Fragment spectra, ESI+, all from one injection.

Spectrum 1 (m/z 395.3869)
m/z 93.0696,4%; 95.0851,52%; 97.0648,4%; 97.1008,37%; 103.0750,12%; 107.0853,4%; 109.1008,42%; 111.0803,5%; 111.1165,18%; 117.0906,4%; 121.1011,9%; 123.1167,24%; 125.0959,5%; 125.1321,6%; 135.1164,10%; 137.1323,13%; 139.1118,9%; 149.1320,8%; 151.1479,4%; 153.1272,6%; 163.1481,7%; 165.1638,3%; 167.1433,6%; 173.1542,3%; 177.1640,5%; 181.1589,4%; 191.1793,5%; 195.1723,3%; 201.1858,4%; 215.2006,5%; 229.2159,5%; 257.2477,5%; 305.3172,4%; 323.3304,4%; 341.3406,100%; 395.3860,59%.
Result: Ion formula probably C26H51O2+. (p = 0.89). tR 54.7 min.
Peak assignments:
  m/z 395.3860 C26H51O2+ precursor
  m/z 341.3406 C22H45O2+ (loss of C4H6)
  m/z 323.3304 C22H43O+ (loss of C4H8O)
  m/z 257.2477 C16H33O2+
  m/z 229.2159 C14H29O2+
  m/z 215.2006 C13H27O2+
  m/z 191.1793 C14H23+
  m/z 177.1640 C13H21+
  m/z 167.1433 C11H19O+
  m/z 163.1481 C12H19+
  m/z 153.1272 C10H17O+
  m/z 151.1479 C11H19+
  m/z 149.1320 C11H17+
  m/z 139.1118 C9H15O+
  m/z 137.1323 C10H17+
  m/z 135.1164 C10H15+
  m/z 125.1321 C9H17+
  m/z 125.0959 C8H13O+
  m/z 123.1167 C9H15+
  m/z 121.1011 C9H13+
  m/z 111.1165 C8H15+
  m/z 111.0803 C7H11O+
  m/z 109.1008 C8H13+
  m/z 107.0853 C8H11+
  m/z 103.0750 C5H11O2+
  m/z 97.1008 C7H13+
  m/z 97.0648 C6H9O+
  m/z 95.0851 C7H11+

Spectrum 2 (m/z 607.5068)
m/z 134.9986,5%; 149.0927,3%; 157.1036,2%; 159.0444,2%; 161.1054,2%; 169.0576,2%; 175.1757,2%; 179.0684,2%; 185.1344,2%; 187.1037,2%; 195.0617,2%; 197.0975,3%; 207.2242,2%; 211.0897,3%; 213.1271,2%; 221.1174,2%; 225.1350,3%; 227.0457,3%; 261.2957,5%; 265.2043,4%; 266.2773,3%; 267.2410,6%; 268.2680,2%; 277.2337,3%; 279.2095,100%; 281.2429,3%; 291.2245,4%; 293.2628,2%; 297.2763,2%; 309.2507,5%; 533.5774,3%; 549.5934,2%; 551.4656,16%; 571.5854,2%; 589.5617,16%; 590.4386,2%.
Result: Ion formula probably C41H67O3+. (p = 0.55). tR 54.9 min.
Peak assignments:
  m/z 279.2095 C21H27+

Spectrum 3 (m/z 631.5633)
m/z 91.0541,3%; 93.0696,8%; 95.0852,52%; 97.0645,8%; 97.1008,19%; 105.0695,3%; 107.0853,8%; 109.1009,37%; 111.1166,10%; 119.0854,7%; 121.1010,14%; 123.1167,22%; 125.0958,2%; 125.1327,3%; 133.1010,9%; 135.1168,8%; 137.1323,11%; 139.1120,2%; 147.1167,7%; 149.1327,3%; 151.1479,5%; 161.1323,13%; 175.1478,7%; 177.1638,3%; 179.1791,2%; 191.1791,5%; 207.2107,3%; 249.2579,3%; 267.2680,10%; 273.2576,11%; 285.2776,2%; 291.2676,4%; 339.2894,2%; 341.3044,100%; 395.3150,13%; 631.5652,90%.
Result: Likely formula C41H76O5 ([M+H-H2O]+, ion C41H75O4+). Likely class: Glycerolipids. (p = 0.91). tR 54.4 min.
Peak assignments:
  m/z 631.5652 C41H75O4+ precursor
  m/z 395.3150 C24H43O4+
  m/z 341.3044 C21H41O3+
  m/z 273.2576 C20H33+
  m/z 267.2680 C18H35O+
  m/z 191.1791 C14H23+
  m/z 175.1478 C13H19+
  m/z 161.1323 C12H17+
  m/z 151.1479 C11H19+
  m/z 147.1167 C11H15+
  m/z 137.1323 C10H17+
  m/z 135.1168 C10H15+
  m/z 133.1010 C10H13+
  m/z 123.1167 C9H15+
  m/z 121.1010 C9H13+
  m/z 119.0854 C9H11+
  m/z 111.1166 C8H15+
  m/z 109.1009 C8H13+
  m/z 107.0853 C8H11+
  m/z 97.1008 C7H13+
  m/z 97.0645 C6H9O+
  m/z 95.0852 C7H11+
  m/z 93.0696 C7H9+

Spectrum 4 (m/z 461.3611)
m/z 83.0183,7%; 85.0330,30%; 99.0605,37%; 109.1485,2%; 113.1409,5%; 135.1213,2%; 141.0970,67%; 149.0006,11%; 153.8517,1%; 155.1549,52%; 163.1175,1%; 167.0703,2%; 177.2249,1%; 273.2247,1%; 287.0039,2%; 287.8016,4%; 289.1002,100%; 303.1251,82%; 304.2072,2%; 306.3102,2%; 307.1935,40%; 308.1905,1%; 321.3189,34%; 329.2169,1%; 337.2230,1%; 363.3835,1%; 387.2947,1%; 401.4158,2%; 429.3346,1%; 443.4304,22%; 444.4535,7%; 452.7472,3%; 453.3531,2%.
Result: Ion formula C29H49O4+; adduct and structure open. A better scan would help confirm this. Some main peaks are unassigned, so the spectrum may be mixed. tR 54.0 min.

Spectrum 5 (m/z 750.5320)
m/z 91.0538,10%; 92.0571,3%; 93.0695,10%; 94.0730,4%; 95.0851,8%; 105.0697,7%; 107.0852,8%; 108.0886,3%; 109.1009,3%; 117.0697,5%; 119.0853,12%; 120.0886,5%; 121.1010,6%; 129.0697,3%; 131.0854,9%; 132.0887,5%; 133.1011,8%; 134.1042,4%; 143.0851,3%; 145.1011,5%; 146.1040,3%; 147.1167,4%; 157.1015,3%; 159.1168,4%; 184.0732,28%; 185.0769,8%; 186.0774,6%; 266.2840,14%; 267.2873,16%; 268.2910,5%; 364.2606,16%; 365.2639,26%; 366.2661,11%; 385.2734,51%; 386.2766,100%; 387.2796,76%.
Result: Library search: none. No confident formula. Low-mass fragments fit 145.1011 C11H13+, 133.1011 C10H13+, 131.0854 C10H11+, 121.1010 C9H13+, 119.0853 C9H11+, 117.0697 C9H9+, 107.0852 C8H11+, 105.0697 C8H9+, 95.0851 C7H11+, 93.0695 C7H9+, 91.0538 C7H7+. tR 54.9 min.

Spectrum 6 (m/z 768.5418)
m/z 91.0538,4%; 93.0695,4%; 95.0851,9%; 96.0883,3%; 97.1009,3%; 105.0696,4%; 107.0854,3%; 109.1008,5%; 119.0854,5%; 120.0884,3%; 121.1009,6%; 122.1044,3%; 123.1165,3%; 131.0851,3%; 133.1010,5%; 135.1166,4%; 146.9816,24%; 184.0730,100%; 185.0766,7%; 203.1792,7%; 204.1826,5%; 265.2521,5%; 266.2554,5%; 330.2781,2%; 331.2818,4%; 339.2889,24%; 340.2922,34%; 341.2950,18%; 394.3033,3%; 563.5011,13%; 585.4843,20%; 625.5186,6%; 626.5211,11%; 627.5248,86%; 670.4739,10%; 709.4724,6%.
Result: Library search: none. No confident formula. Mass differences fit C2H8NO4P to 627.5248. Low-mass fragments fit 121.1009 C9H13+, 119.0854 C9H11+, 95.0851 C7H11+. tR 54.2 min.

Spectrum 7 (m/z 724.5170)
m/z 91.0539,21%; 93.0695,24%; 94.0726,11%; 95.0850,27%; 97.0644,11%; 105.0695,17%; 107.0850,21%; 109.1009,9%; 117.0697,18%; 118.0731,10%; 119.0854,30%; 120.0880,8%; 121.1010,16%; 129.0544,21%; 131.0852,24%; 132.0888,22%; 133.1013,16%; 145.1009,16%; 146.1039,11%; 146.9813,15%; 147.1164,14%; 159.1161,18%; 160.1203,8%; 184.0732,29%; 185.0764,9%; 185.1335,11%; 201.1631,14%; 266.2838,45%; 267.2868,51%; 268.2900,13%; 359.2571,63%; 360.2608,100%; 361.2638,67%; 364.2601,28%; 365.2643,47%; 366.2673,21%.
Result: Ion formula probably C41H73NO7P+. The selected precursor is its M+2 isotope peak. (p = 0.81). tR 53.6 min.

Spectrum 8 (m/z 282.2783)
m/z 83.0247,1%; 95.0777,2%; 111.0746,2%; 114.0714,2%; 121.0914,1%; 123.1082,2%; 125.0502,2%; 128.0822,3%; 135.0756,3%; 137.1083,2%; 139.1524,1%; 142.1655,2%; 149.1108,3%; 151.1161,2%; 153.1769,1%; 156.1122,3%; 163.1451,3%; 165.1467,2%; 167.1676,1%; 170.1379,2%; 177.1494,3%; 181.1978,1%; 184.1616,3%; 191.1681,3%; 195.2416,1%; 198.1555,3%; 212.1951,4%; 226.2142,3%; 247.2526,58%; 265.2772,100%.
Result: Ion formula probably C18H36NO+. A better scan would help confirm this. (p = 0.69). tR 54.0 min.

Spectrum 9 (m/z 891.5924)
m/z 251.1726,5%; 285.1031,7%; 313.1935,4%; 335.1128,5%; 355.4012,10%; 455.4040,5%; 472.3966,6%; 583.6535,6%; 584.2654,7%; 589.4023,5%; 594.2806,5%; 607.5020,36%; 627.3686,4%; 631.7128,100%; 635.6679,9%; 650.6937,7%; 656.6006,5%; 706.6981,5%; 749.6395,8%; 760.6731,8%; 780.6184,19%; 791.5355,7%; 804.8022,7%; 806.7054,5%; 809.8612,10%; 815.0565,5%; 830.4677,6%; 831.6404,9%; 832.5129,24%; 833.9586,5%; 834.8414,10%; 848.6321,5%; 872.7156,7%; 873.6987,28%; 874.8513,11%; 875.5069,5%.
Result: Ion formula probably C47H88O13P+. Another ion of the same compound would help confirm this. Some main peaks are unassigned, so the spectrum may be mixed. tR 53.7 min.

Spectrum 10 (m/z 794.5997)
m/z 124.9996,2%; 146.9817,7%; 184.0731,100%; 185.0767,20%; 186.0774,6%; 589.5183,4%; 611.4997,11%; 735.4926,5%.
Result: Ion formula probably C46H85NO7P+. Likely class: Glycerophospholipids. (p = 0.63). tR 55.1 min.
Peak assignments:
  m/z 184.0731 C5H15NO4P+

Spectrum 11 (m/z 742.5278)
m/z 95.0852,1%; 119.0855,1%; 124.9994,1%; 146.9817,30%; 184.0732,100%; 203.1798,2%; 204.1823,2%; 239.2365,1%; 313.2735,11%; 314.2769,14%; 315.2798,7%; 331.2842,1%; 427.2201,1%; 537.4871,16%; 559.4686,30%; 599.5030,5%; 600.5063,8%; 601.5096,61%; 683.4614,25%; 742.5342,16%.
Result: Ion formula probably C41H75NO8P+. The selected precursor is its M+2 isotope peak. (p = 0.66). tR 53.9 min.

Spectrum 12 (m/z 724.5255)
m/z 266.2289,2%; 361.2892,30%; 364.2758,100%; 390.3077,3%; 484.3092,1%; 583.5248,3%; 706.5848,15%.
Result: A weak lead: PE 36:3, C41H76NO8P, [M+H-H2O]+. A better scan would help confirm this. (p = 0.67). tR 55.2 min.
Peak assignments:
  m/z 361.2892 C27H37+

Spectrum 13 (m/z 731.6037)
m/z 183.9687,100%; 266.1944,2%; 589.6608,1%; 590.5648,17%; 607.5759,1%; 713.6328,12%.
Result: Ion formula probably C41H84N2O6P+. A better scan would help confirm this. tR 55.2 min.

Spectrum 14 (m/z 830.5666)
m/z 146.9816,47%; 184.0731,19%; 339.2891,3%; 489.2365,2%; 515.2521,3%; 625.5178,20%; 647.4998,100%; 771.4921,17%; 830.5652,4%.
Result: Likely formula C46H82NO8P ([M+Na]+, ion C46H82NNaO8P+). Likely class: Glycerophospholipids. (p = 0.78). tR 53.8 min.
Peak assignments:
  m/z 830.5652 C46H82NNaO8P+ precursor
  m/z 771.4921 C43H73NaO8P+ (loss of C3H9N)
  m/z 146.9816 C2H5NaO4P+

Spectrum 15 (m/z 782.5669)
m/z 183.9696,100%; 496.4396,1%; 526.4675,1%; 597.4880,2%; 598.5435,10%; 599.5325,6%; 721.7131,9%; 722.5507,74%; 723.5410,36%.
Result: Ion formula probably C44H81NO8P+. A better scan would help confirm this. Some main peaks are unassigned, so the spectrum may be mixed. tR 54.1 min.

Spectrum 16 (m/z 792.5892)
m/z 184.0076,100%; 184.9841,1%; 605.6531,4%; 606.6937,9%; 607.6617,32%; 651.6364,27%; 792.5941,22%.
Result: A weak lead: PC 38:4, C46H84NO8P, [M+H-H2O]+. A better scan would help confirm this. (p = 0.66). tR 55.0 min.

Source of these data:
Source: Homo sapiens
MS platform: LTQ Orbitrap Velos
Preparation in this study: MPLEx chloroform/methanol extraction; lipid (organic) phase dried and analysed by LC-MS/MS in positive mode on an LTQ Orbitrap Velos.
Time: 7 hours
Material: Calu-3 2B4 cells
Method: lipidomics, positive mode
Treatment: icMERS-CoV infection
Title: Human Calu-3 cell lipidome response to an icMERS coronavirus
